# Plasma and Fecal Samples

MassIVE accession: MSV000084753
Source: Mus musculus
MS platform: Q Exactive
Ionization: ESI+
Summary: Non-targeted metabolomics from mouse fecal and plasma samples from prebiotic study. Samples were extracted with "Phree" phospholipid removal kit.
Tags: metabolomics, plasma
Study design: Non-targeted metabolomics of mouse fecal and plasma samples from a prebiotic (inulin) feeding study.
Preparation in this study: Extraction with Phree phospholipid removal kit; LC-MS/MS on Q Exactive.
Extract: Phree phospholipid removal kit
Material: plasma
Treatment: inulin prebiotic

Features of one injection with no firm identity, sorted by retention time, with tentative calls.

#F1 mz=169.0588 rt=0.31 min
85.060[133]; 118.036[90]; 124.037[48] = C4H7NNaO2+ (loss of CH3NO); 128.020[110]; 136.046[51]; 146.030[186]; 151.048[1000] = C5H8N2NaO2+ (loss of H2O); 152.032[413] = C5H7NNaO3+ (loss of NH3); 164.041[52]; 169.059[140] = C5H10N2NaO3+ (precursor)
Annotation: Likely formula C5H10N2O3 ([M+Na]+, ion C5H10N2NaO3+). This scan alone may not settle the call. Estimated probability 0.92.
Chance of each structure for C5H10N2O3 [M+Na]+: Glutamine, NC(=O)CCC(N)C(=O)O, p=21%; Isoglutamine, NC(=O)C(N)CCC(=O)O, p=4%; none of these, p=75%

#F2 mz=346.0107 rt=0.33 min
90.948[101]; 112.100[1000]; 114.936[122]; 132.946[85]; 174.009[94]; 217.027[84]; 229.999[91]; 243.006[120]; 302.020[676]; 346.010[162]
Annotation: Reads as iron adduct ion (FeC10H14N2O8+). This scan alone may not settle the call. Estimated probability 0.67.

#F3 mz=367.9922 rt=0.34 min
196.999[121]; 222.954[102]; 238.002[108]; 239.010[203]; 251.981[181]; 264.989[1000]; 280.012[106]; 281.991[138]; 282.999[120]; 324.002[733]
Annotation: Reads as metal adduct ion. Estimated probability 0.78.

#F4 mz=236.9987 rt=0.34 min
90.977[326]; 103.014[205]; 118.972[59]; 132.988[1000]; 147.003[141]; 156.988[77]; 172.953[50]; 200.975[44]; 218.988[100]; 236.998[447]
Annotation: Reads as inorganic or metal-containing ion. This scan alone may not settle the call. Estimated probability 0.78.

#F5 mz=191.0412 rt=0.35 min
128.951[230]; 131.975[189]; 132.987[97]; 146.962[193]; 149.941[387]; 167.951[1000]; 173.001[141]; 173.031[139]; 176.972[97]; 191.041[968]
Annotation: Reads as inorganic or metal-containing ion. Estimated probability 0.65.

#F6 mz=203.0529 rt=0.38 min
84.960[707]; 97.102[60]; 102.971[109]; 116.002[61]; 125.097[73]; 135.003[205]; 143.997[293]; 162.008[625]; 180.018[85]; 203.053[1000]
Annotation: Ion formula probably C6H12NaO6+. This scan alone may not settle the call. Some main peaks are unassigned, so the spectrum may be mixed.

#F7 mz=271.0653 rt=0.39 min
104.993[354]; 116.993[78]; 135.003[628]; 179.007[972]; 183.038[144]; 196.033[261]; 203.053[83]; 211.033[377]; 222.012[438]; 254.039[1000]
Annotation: Neutral losses: NH3 to 254.039, C2H5NO2 to 196.033.

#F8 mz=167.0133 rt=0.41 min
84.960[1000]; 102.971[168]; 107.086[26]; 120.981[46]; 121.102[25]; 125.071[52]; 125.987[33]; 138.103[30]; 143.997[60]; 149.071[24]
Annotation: Reads as inorganic or metal-containing ion. Estimated probability 0.80.

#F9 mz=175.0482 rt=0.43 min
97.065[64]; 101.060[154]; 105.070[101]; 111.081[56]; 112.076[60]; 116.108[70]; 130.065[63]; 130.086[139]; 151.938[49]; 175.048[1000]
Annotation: Ion formula probably C7H8N2NaO2+. This ion alone may not settle the call.

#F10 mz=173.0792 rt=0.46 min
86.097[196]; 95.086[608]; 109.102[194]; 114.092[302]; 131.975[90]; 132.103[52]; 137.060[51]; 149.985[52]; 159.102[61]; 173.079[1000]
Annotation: Unknown.

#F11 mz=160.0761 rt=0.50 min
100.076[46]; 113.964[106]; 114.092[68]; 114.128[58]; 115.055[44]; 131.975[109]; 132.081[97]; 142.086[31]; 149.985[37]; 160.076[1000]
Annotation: Likely formula C10H9NO ([M+H]+, ion C10H10NO+).

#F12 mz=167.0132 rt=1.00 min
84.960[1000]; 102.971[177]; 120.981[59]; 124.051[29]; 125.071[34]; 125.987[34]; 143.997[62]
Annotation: Reads as inorganic or metal-containing ion. Estimated probability 0.80.

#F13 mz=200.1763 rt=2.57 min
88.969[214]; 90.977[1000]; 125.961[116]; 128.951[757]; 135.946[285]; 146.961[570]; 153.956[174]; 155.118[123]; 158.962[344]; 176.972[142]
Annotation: Neutral losses: C2H7N to 155.118.

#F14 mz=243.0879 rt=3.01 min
159.969[9]; 167.117[9]; 172.087[147] = C10H10N3+ (loss of C2HNO2); 179.107[8]; 198.066[18] = C11H8N3O+ (loss of CH3NO); 200.082[31] = C11H10N3O+ (loss of HNCO); 216.077[138] = C11H10N3O2+ (loss of HCN); 229.142[8]; 243.088[1000] = C12H11N4O2+ (precursor)
Annotation: Likely lumichrome, Cc1cc2nc3[nH]c(=O)[nH]c(=O)c3nc2cc1C (C12H10N4O2, [M+H]+). Class: Pteridines and derivatives. Estimated probability 0.77.
Chance of each structure for C12H10N4O2 [M+H]+: lumichrome, Cc1cc2nc3[nH]c(=O)[nH]c(=O)c3nc2cc1C, p=77%; none of these, p=23%

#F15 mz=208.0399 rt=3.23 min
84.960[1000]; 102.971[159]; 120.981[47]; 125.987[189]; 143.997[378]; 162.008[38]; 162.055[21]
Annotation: Reads as calcium adduct ion (CaC7H10N3O2+). Estimated probability 0.80.

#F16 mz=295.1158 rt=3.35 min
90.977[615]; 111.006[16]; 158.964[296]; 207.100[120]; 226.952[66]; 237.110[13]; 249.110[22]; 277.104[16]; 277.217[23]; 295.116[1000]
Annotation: Ion formula probably C13H20NaO6+. The call may need more than this one scan.

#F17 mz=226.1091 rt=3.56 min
84.960[135]; 91.055[558] = C7H7+; 102.971[18]; 116.002[13]; 143.997[102]; 148.062[18]; 162.008[198]; 180.018[19]; 185.023[12]; 226.109[1000] = C12H12N5+ (precursor)
Annotation: [M+H]+ of C12H11N5; best candidate, uncertain: N-Benzyladenine, c1ccc(CNc2ncnc3nc[nH]c23)cc1. Class: Imidazopyrimidines. Estimated probability 0.68.
Chance of each structure for C12H11N5 [M+H]+: N-Benzyladenine, c1ccc(CNc2ncnc3nc[nH]c23)cc1, p=68%; none of these, p=32%

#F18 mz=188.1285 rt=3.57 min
83.086[107] = C6H11+; 97.102[214] = C7H13+ (loss of C2H5NO3); 107.086[309] = C8H11+ (loss of CH7NO3); 124.112[120] = C8H14N+ (loss of CH2O2 + H2O); 125.097[351] = C8H13O+ (loss of CH5NO2); 135.081[233] = C9H11O+ (loss of 2 H2O + NH3); 142.123[170] = C8H16NO+ (loss of CH2O2); 153.091[200] = C9H13O2+ (loss of H2O + NH3); 164.984[217]; 170.118[1000] = C9H16NO2+ (loss of H2O)
Annotation: [M+H]+ of C9H17NO3; best candidate, uncertain: 9-amino-9-oxononanoic acid, NC(=O)CCCCCCCC(=O)O. Class: Fatty Acyls. Estimated probability 0.53.
Chance of each structure for C9H17NO3 [M+H]+: 9-amino-9-oxononanoic acid, NC(=O)CCCCCCCC(=O)O, p=53%; 8-amino-7-oxononanoic acid, CC(N)C(=O)CCCCCC(=O)O, p=7%; 8-amino-2-methyl-8-oxooctanoic acid, CC(CCCCCC(N)=O)C(=O)O, p=5%; none of these, p=35%

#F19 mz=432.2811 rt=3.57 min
87.045[49] = C4H7O2+; 89.060[1000] = C4H9O2+ (piece *CCOCCO); 131.071[25]; 133.086[740] = C6H13O3+ (piece *CCOCCOCCO); 177.112[222] = C8H17O4+ (piece *CCOCCOCCOCCO); 221.139[34]; 283.175[24]; 327.202[30]; 371.228[22]; 415.254[260] = C18H39O10+ (loss of NH3)
Annotation: Likely Nonaethylene glycol, OCCOCCOCCOCCOCCOCCOCCOCCOCCO (C18H38O10, [M+NH4]+). Class: Organooxygen compounds. Estimated probability 0.88.
Chance of each structure for C18H38O10 [M+NH4]+: Nonaethylene glycol, OCCOCCOCCOCCOCCOCCOCCOCCOCCO, p=88%; none of these, p=12%

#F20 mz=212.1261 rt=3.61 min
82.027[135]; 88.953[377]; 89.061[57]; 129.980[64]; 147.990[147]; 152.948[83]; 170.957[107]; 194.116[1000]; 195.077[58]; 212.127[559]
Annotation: Neutral losses: H2O to 194.116. Fragments with one fitting formula: 89.061 C4H9O2+.

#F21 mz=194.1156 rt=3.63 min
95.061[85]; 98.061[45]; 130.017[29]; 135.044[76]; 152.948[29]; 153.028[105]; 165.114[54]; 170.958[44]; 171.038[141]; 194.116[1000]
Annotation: Composition C9H17NNaO2+; not identified further. This ion alone may not settle the call.

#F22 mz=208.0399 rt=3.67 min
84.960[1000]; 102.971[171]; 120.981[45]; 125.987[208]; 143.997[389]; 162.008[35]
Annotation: Reads as calcium adduct ion (CaC7H10N3O2+). Estimated probability 0.80.

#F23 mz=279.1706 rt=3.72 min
86.097[37]; 120.081[1000] = C8H10N+; 132.102[36]; 149.023[41] = C8H5O3+; 219.058[112]; 233.165[22]; 279.172[65] = C15H23N2O3+ (precursor)
Annotation: [M+H]+ of C15H22N2O3; a weak lead is H-Phe-Leu-OH, CC(C)CC(NC(=O)C(N)Cc1ccccc1)C(=O)O or something close to it. Class: Carboxylic acids and derivatives. Estimated probability 0.54.

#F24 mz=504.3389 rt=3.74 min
87.045[104] = C4H7O2+; 89.060[1000] = C4H9O2+; 133.034[61]; 133.086[830] = C6H13O3+; 177.113[256] = C8H17O4+; 379.732[61]; 382.286[60]; 391.738[62]; 459.280[415] = C20H43O11+ (loss of C2H7N); 504.337[162] = C22H50NO11+ (precursor)
Annotation: [M+NH4]+ of C22H46O11; best candidate, uncertain: CCOCCOCCOCCOCCOCCOCCOCCOCCOCCOCCO. Class: Organooxygen compounds. Estimated probability 0.62.
Chance of each structure for C22H46O11 [M+NH4]+: CCOCCOCCOCCOCCOCCOCCOCCOCCOCCOCCO, p=62%; OCCOCCOCCOCCOCCCCOCCOCCOCCOCCOCCO, p=3%; none of these, p=35%

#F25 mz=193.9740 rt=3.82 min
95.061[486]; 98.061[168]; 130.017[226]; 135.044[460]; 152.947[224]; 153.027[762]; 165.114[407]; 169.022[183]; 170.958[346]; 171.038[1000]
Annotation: No annotation.

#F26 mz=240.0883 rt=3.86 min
95.050[26]; 105.034[1000] = C7H5O+ benzoyl; 137.046[116] = C5H5N4O+; 222.078[74] = C12H8N5+ (loss of H2O); 240.088[943] = C12H10N5O+ (precursor)
Annotation: Likely N-(7H-purin-6-yl)benzamide, O=C(Nc1ncnc2nc[nH]c12)c1ccccc1 (C12H9N5O, [M+H]+). Estimated probability 0.71.
Chance of each structure for C12H9N5O [M+H]+: N-(7H-purin-6-yl)benzamide, O=C(Nc1ncnc2nc[nH]c12)c1ccccc1, p=71%; none of these, p=29%

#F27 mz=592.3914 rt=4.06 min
87.045[133] = C4H7O2+; 89.060[1000] = C4H9O2+; 121.985[52]; 131.071[66] = C6H11O3+; 133.086[823] = C6H13O3+; 135.923[57]; 177.113[192] = C8H17O4+; 314.355[53]; 547.334[187] = C24H51O13+ (loss of C2H7N); 592.389[109] = C26H58NO13+ (precursor)
Annotation: Likely formula C26H54O13 ([M+NH4]+, ion C26H58NO13+). Class: Organooxygen compounds. Estimated probability 0.76.
Chance of each structure for C26H54O13 [M+NH4]+: CCOCCOCCOCCOCCOCCOCCOCCOCCOCCOCCOCCOCCO, p=43%; OCCOCCOCCOCCOCCOCCCCOCCOCCOCCOCCOCCOCCO, p=5%; none of these, p=52%

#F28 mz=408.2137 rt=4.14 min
84.045[119] = C4H6NO+; 86.097[653] = C5H12N+; 102.056[87] = C4H8NO2+; 120.081[1000] = C8H10N+; 132.102[696] = C6H14NO2+; 186.092[201] = C12H12NO+; 231.113[720] = C13H15N2O2+; 249.124[415] = C13H17N2O3+; 259.109[137] = C14H15N2O3+; 355.265[165]
Annotation: [M+H]+ of C20H29N3O6; a weak lead is Glu-Phe-Ile, CCC(C)C(NC(=O)C(Cc1ccccc1)NC(=O)C(N)CCC(=O)O)C(=O)O or something close to it. Class: Polypeptides. Estimated probability 0.52.
Chance of each structure for C20H29N3O6 [M+H]+: Glu-Phe-Ile, CCC(C)C(NC(=O)C(Cc1ccccc1)NC(=O)C(N)CCC(=O)O)C(=O)O, p=8%; Glu-Phe-Leu, CC(C)CC(NC(=O)C(Cc1ccccc1)NC(=O)C(N)CCC(=O)O)C(=O)O, p=7%; none of these, p=85%

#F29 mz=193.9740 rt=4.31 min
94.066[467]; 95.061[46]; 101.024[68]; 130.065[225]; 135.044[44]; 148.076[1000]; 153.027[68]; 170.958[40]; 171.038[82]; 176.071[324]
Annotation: Not annotated.

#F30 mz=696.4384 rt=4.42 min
87.045[184] = C4H7O2+; 89.060[1000] = C4H9O2+ (piece *CCOCCO); 107.071[21]; 131.070[48] = C6H11O3+; 133.086[680] = C6H13O3+ (piece *CCOCCOCCO); 175.097[27]; 177.112[184] = C8H17O4+ (piece *CCOCCOCCOCCO); 221.139[31]; 679.416[35]
Annotation: Likely HO-PEG15-OH, OCCOCCOCCOCCOCCOCCOCCOCCOCCOCCOCCOCCOCCOCCOCCO (C30H62O16, [M+NH4]+). Class: Organooxygen compounds. Estimated probability 0.89.
Chance of each structure for C30H62O16 [M+NH4]+: HO-PEG15-OH, OCCOCCOCCOCCOCCOCCOCCOCCOCCOCCOCCOCCOCCOCCOCCO, p=89%; none of these, p=11%
